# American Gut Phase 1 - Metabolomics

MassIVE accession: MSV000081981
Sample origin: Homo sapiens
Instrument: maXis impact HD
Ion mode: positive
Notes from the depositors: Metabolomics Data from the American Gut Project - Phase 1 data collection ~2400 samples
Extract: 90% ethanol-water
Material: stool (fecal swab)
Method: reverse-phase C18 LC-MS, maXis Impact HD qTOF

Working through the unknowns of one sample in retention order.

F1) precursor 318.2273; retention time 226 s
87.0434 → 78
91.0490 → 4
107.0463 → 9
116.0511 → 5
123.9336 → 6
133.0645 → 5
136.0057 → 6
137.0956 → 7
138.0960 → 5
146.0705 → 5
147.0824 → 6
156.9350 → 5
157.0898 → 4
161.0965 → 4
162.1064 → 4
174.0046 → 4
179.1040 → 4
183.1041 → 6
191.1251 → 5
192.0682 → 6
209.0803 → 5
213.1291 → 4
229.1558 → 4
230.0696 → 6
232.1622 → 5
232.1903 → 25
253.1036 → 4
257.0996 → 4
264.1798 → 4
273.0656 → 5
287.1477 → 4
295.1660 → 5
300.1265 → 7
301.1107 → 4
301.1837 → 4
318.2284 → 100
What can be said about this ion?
Tentative formulas, best first: C16H32NO5+ 0.23. Small ions: 87.0434 C4H7O2+.

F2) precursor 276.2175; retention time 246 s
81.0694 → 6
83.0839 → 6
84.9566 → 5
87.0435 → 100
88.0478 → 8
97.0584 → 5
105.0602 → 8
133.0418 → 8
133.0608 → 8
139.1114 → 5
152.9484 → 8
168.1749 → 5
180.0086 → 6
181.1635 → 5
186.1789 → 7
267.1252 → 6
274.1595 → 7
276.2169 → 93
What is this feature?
Tentative formulas, best first: C14H30NO4+ 0.21. Small ions: 87.0435 C4H7O2+, 83.0839 C6H11+.

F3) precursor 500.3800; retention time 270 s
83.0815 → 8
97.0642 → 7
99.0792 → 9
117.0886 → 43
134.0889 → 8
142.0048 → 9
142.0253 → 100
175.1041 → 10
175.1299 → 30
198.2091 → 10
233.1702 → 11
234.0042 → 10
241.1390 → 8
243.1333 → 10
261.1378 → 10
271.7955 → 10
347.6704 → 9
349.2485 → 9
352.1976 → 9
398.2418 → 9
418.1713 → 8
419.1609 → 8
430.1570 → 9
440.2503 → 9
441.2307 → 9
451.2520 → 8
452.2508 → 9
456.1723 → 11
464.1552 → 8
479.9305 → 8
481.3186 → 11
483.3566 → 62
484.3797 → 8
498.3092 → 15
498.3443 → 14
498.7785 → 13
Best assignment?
The ion is C24H54NO9+. A better scan would help confirm this.

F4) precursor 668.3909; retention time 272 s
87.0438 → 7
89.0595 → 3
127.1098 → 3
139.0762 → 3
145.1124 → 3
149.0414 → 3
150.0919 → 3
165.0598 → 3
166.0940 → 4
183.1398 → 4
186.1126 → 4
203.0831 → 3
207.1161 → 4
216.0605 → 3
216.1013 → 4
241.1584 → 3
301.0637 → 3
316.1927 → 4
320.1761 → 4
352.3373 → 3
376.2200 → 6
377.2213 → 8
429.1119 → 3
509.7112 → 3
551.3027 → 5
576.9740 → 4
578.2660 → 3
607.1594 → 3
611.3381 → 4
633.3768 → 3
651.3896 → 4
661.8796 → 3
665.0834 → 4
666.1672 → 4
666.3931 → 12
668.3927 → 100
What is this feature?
Small ions: 89.0595 C4H9O2+, 87.0438 C4H7O2+. Often a marker: 89.0595 (polyethylene glycol unit); isomers are possible.

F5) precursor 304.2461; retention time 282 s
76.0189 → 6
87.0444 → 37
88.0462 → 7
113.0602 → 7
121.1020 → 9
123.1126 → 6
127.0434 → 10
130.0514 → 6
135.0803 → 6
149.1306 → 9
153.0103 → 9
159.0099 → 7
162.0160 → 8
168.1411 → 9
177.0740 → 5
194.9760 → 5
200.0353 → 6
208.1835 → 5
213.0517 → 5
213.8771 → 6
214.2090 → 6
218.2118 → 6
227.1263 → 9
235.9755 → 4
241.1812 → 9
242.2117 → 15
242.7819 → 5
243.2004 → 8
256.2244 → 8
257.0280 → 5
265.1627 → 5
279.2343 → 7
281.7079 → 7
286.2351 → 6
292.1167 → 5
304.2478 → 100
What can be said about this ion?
Tentative formulas, best first: C16H34NO4+ 0.60. Top candidate: [M+H]+ of C16H33NO4. If C16H34NO4+: assigned ions: 286.2351 C16H32NO3+, 256.2244 C15H30NO2+, 242.2117 C14H28NO2+, 149.1306 C11H17+, 135.0803 C9H11O+, 113.0602 C6H9O2+, 87.0444 C4H7O2+. Precursor loses H2O to 286.2351.

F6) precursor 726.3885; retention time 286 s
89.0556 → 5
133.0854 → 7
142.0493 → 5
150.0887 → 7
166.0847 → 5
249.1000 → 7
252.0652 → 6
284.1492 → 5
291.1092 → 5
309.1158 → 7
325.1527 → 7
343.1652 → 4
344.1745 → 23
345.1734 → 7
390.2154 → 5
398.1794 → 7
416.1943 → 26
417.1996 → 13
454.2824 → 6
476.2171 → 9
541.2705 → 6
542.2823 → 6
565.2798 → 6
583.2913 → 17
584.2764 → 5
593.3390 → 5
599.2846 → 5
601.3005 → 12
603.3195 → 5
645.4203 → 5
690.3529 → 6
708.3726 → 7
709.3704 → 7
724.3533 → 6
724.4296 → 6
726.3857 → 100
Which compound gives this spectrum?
Precursor loses H2O to 708.3726. Small ions: 142.0493 C6H8NO3+.

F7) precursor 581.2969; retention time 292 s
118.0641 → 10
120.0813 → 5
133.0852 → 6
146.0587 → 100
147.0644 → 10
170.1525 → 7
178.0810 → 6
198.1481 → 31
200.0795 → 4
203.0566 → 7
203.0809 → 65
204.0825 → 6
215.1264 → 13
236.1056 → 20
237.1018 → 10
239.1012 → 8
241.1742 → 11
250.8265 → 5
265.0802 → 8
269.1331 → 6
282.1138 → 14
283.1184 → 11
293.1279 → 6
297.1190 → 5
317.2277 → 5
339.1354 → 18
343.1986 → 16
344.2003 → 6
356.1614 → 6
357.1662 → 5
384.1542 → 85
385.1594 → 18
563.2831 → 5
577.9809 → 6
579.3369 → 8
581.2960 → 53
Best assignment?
Best ion formula, uncertain: C31H41N4O7+. Confidence 0.74.
Peak formulas, by exact mass: 581.2960: precursor; 563.2831: C31H39N4O6+ (H2O lost); 384.1542: C20H22N3O5+; 356.1614: C24H22NO2+; 343.1986: C20H27N2O3+; 293.1279: C18H17N2O2+; 269.1331: C9H21N2O7+; 265.0802: C12H13N2O5+; 239.1012: C11H15N2O4+; 237.1018: C15H13N2O+; 236.1056: C16H14NO+; 203.0809: C11H11N2O2+; 200.0795: C11H10N3O+; 198.1481: C11H20NO2+; 178.0810: C5H12N3O4+; 170.1525: C10H20NO+; 146.0587: C9H8NO+; 118.0641: C8H8N+

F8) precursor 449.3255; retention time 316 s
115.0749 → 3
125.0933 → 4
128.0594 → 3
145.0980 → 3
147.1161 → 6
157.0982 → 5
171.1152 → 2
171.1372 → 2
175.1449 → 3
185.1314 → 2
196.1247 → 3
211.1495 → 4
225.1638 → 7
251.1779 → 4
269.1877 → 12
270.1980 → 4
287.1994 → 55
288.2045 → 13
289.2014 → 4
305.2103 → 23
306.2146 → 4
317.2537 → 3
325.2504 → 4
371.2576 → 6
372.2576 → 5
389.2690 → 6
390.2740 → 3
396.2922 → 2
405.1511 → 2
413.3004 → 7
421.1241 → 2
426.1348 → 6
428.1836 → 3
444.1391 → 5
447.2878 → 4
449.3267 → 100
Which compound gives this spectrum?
Best ion formula, uncertain: C27H45O5+. Confidence 0.83.
Peak formulas, by exact mass: 449.3267: precursor; 413.3004: C27H41O3+ (2 H2O lost); 389.2690: C24H37O4+ (C3H8O lost); 371.2576: C24H35O3+ (C3H10O2 lost); 305.2103: C19H29O3+; 287.1994: C19H27O2+; 225.1638: C17H21+; 185.1314: C14H17+; 171.1372: C10H19O2+; 171.1152: C13H15+; 147.1161: C11H15+; 115.0749: C6H11O2+
Possible structures for C27H44O5 [M+H]+ (probability): Agigenin, CC1CCC2(OC1)OC1CC3C4CC(O)C5CC(O)C(O)CC5(C)C4CCC3(C)C1C2C (0.14); CC1CCC2(OC1)OC1CC3C4CCC5CC(O)CCC5(C)C4C(O)C(O)C3(C)C1C2C (0.14); CC1CCC2(OC1)OC1CC3C4CC(O)C5CC(O)CC(O)C5(C)C4CCC3(C)C1C2C (0.09); CC1CCC2(OC1)OC1CC3C4C(O)C(O)C5CC(O)CCC5(C)C4CCC3(C)C1C2C (0.08); Digitogenin, CC1CCC2(OC1)OC1C(O)C3C4CCC5CC(O)C(O)CC5(C)C4CCC3(C)C1C2C (0.04); not listed (0.51)

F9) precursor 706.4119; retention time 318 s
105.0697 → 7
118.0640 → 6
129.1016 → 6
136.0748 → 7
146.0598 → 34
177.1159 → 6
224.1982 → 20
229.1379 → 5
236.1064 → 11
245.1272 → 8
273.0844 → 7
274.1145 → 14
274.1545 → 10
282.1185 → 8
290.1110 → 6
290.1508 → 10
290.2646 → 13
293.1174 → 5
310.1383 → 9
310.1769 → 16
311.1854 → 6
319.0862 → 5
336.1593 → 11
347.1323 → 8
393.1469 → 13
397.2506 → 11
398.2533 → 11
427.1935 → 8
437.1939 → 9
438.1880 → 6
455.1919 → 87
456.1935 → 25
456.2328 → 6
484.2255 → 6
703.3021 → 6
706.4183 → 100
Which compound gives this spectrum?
Small ions: 118.0640 C8H8N+, 105.0697 C8H9+.

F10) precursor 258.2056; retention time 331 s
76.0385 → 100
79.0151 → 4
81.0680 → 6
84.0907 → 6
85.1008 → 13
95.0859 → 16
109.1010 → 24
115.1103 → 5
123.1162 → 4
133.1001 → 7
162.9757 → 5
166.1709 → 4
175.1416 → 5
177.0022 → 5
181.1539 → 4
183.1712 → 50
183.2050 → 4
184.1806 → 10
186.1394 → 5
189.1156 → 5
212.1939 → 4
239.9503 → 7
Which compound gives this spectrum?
Likely N-Lauroylglycine, CCCCCCCCCCCC(=O)NCC(=O)O or a close isomer (C14H27NO3, [M+H]+). Confidence 0.87.
Peak formulas, by exact mass: 133.1001: C10H13+; 115.1103: C7H15O+; 109.1010: C8H13+; 95.0859: C7H11+; 85.1008: C6H13+; 76.0385: C2H6NO2+
Possible structures for C14H27NO3 [M+H]+ (probability): N-Lauroylglycine, CCCCCCCCCCCC(=O)NCC(=O)O (0.87); not listed (0.13)

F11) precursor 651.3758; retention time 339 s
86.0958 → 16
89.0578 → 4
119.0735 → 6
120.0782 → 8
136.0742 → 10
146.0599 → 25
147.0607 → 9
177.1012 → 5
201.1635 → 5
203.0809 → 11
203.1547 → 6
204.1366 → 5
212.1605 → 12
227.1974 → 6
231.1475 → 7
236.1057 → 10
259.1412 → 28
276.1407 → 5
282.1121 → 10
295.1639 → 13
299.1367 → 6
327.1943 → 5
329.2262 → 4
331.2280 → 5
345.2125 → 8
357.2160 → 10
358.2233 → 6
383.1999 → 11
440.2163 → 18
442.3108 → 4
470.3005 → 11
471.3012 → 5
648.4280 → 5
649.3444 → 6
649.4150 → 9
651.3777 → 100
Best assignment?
Small ions: 86.0958 C5H12N+. Often a marker: 86.0958 (leucine or isoleucine immonium); isomers are possible.

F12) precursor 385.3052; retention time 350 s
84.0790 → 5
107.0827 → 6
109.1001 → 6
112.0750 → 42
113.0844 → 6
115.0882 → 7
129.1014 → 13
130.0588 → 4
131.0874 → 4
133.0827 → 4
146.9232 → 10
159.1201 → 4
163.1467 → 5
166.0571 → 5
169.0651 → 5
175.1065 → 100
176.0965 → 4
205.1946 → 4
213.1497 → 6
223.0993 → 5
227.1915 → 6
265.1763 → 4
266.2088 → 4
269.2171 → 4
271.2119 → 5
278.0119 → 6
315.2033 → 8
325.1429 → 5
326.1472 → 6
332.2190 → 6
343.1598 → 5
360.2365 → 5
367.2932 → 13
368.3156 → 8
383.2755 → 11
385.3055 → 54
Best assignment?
Best ion formula, uncertain: C21H41N2O4+. Confidence 0.82.
Peak formulas, by exact mass: 385.3055: precursor; 367.2932: C21H39N2O3+ (H2O lost); 266.2088: C16H28NO2+; 205.1946: C15H25+; 175.1065: C7H15N2O3+; 163.1467: C12H19+; 129.1014: C6H13N2O+; 112.0750: C6H10NO+; 109.1001: C8H13+

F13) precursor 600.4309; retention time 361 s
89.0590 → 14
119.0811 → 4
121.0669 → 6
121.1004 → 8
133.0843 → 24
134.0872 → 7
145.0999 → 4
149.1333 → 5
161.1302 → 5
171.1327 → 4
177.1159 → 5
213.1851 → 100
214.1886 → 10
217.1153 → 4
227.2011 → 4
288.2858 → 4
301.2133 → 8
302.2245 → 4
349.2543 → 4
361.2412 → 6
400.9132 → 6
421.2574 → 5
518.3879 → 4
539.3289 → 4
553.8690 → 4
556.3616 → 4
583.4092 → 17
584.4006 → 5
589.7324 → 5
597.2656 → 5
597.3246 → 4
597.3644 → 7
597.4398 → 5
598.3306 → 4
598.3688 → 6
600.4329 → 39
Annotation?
Likely formula C29H58O11 ([M+NH4]+, ion C29H62NO11+). A better scan would help confirm this. Confidence 0.90.
Peak formulas, by exact mass: 600.4329: precursor; 584.4006: C28H58NO11+ (CH4 lost); 301.2133: C20H29O2+; 213.1851: C13H25O2+; 133.0843: C6H13O3+; 121.1004: C9H13+; 89.0590: C4H9O2+
Possible structures for C29H58O11 [M+NH4]+ (probability): CCCCCCCCCCC(=O)OCCOCCOCCOCCOCCOCCOCCOCCOCCO (in silico) (0.17); not listed (0.83)

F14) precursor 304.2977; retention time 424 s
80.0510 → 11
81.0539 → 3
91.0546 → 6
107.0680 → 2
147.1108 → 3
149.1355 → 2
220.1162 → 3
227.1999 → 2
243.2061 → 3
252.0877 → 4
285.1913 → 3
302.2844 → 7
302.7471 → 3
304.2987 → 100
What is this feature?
The ion is C21H38N+. A better scan would help confirm this.

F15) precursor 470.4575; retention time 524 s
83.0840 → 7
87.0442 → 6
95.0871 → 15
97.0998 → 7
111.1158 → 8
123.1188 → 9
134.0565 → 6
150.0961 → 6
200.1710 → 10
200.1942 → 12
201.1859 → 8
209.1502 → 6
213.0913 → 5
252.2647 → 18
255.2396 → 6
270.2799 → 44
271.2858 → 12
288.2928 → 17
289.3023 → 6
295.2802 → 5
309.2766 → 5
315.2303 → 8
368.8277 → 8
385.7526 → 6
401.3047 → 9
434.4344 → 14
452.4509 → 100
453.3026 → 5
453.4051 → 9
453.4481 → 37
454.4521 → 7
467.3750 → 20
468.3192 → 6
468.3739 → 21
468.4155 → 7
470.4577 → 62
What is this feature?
The ion is C29H60NO3+.

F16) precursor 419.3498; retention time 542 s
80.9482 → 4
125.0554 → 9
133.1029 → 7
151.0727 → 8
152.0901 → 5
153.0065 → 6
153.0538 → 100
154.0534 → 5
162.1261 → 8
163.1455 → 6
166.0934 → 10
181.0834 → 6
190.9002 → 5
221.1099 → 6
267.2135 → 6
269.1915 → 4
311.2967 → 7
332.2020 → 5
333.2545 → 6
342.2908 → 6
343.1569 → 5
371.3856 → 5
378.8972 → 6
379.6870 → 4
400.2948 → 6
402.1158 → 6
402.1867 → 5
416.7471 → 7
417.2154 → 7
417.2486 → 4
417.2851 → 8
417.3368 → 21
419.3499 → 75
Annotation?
Best ion formula, uncertain: C27H47O3+. Class: Prenol lipids. Confidence 0.65.
Peak formulas, by exact mass: 419.3499: precursor; 153.0538: C8H9O3+
